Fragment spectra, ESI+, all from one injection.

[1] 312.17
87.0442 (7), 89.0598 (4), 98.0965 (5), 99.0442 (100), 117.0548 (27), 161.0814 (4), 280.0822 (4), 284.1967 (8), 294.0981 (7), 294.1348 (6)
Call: By mass alone: 117.0548 C5H9O3+, 99.0442 C5H7O2+, 87.0442 C4H7O2+. Retention 3.9 min.

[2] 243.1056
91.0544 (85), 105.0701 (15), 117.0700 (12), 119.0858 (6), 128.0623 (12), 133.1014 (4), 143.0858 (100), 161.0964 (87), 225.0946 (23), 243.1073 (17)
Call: By mass alone: 119.0858 C9H11+, 105.0701 C8H9+, 91.0544 C7H7+. Often a marker: 91.0544 (benzyl or tropylium); isomers are possible. Retention 3.9 min.

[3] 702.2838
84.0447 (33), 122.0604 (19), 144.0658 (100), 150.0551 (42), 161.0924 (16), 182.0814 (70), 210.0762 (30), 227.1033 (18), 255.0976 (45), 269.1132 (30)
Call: By mass alone: 161.0924 C6H13N2O3+, 144.0658 C6H10NO3+, 122.0604 C7H8NO+, 84.0447 C4H6NO+. Often a marker: 84.0447 (glutamate or glutamine fragment); isomers are possible. Retention 3.9 min.

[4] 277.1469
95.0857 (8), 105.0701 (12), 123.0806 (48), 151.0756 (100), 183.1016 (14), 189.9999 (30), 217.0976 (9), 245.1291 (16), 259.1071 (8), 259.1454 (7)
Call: By mass alone: 105.0701 C8H9+, 95.0857 C7H11+. Retention 3.9 min.

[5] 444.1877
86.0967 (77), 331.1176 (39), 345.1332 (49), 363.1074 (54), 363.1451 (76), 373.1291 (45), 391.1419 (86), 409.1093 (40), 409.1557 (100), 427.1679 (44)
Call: By mass alone: 86.0967 C5H12N+. Often a marker: 86.0967 (leucine or isoleucine immonium); isomers are possible. Retention 4.0 min.

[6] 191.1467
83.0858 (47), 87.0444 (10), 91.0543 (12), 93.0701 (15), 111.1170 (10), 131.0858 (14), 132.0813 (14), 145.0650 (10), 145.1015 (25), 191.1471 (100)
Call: Not annotated. Retention 4.0 min.

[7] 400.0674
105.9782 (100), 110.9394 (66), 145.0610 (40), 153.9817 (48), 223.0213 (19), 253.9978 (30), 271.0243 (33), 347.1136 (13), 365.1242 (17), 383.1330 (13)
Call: By mass alone: 145.0610 C5H9N2O3+. Retention 4.0 min.

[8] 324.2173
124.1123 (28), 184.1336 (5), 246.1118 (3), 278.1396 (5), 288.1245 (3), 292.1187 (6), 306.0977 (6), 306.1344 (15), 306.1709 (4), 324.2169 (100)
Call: By mass alone: 124.1123 C8H14N+. Retention 4.0 min.

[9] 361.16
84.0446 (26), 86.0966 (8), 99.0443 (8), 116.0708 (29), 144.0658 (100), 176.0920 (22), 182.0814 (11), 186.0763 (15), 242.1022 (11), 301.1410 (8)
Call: By mass alone: 144.0658 C6H10NO3+, 116.0708 C5H10NO2+, 99.0443 C5H7O2+, 86.0966 C5H12N+, 84.0446 C4H6NO+. Often a marker: 84.0446 (glutamate or glutamine fragment); isomers are possible. Retention 4.0 min.

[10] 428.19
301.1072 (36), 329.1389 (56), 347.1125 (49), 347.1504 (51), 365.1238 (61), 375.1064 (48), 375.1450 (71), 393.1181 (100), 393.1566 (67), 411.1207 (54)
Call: No confident match or formula. Retention 4.0 min.

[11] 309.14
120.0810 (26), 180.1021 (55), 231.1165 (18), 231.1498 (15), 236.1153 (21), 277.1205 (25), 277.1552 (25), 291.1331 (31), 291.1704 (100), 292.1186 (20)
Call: Likely metal adduct ion. Retention 4.0 min.

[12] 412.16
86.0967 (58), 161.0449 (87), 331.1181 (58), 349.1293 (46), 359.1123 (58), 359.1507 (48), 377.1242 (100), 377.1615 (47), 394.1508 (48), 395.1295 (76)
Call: By mass alone: 161.0449 C6H9O5+, 86.0967 C5H12N+. Often a marker: 86.0967 (leucine or isoleucine immonium); isomers are possible. Retention 4.0 min.

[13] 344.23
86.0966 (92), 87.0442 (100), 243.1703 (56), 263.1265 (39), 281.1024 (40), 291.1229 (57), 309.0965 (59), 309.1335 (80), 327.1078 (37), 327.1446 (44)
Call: By mass alone: 87.0442 C4H7O2+, 86.0966 C5H12N+. Often a marker: 86.0966 (leucine or isoleucine immonium); isomers are possible. Retention 4.0 min.

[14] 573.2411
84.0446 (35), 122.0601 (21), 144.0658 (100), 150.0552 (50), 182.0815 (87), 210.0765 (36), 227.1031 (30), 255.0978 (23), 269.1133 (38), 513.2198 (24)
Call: By mass alone: 144.0658 C6H10NO3+, 122.0601 C7H8NO+, 84.0446 C4H6NO+. Often a marker: 84.0446 (glutamate or glutamine fragment); isomers are possible. Retention 4.1 min.

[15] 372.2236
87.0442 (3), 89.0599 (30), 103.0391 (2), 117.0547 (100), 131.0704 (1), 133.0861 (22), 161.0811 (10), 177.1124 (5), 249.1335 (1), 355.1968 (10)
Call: By mass alone: 161.0811 C7H13O4+, 133.0861 C6H13O3+, 117.0547 C5H9O3+, 89.0599 C4H9O2+. Often a marker: 133.0861 (polyethylene glycol unit), 89.0599 (polyethylene glycol unit); isomers are possible. Retention 4.1 min.

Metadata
Source given for the study: environmental samples
Instrument: Q Exactive
Material: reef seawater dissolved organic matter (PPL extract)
Setting: coral reef, Moorea
Extract: solid-phase extraction (PPL)
Project: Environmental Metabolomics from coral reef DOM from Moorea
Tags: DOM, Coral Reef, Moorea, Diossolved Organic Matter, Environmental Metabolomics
